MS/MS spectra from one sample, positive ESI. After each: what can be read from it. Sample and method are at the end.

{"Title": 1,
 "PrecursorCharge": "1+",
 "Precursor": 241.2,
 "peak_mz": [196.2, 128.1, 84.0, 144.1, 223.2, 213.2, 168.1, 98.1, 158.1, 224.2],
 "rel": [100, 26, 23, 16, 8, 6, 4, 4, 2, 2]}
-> Tentative composition C12H21N2O3+. This spectrum alone may not be enough to confirm it. Eluted at 12.4 min. Energy setting: 35.

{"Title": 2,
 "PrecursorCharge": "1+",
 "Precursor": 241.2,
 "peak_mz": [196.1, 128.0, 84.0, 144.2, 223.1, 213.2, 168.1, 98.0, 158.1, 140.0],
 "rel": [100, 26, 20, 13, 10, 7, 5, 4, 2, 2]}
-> Tentative composition C12H21N2O3+. This spectrum alone may not be enough to confirm it. Eluted at 12.4 min. Energy setting: 35.

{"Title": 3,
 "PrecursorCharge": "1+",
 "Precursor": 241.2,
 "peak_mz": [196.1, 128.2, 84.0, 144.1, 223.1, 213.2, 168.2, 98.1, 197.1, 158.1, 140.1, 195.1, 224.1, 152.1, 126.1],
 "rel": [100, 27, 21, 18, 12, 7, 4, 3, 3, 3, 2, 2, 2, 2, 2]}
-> Tentative composition C12H21N2O3+. This spectrum alone may not be enough to confirm it. Eluted at 12.4 min. Energy setting: 35.

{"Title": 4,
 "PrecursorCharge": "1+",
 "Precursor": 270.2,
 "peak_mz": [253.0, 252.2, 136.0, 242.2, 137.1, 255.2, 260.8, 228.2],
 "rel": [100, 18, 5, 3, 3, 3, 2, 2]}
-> Tentative composition C10H24NO7+. This spectrum alone may not be enough to confirm it. Eluted at 12.5 min. Energy setting: 35.

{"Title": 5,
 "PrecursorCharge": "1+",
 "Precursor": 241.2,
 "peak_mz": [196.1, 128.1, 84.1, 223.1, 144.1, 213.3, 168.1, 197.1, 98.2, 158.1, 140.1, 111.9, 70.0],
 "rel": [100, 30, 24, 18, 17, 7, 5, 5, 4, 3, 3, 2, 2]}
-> Tentative composition C12H21N2O3+. This spectrum alone may not be enough to confirm it. Eluted at 12.5 min. Energy setting: 35.

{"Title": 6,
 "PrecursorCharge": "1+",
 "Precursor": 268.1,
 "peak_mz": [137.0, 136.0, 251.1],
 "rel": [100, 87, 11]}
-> Tentative composition C10H14N5O4+. This spectrum alone may not be enough to confirm it. Eluted at 12.6 min. Energy setting: 35.

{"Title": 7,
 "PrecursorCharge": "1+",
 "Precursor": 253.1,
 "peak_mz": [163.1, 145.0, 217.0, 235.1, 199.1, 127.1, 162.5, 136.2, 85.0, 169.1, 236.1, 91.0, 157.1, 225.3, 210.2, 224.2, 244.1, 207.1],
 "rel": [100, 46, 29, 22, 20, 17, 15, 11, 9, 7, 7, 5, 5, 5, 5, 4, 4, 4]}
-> Tentative composition C10H21O7+. This spectrum alone may not be enough to confirm it. Eluted at 12.6 min. Energy setting: 35.

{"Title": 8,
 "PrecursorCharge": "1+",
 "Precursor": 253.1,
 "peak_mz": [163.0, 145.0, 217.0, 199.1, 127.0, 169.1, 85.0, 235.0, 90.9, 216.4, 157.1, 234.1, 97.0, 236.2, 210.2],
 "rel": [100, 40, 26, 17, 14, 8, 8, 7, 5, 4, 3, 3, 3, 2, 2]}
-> Tentative composition C10H21O7+. This spectrum alone may not be enough to confirm it. Eluted at 12.6 min. Energy setting: 35.

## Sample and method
Listed for the study as a whole: Medicago truncatula, blank sample
MS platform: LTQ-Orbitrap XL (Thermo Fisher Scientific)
Sample: cultivar: Jemalong A17; tissue: shoot; treatment: 34S-labeled
Study: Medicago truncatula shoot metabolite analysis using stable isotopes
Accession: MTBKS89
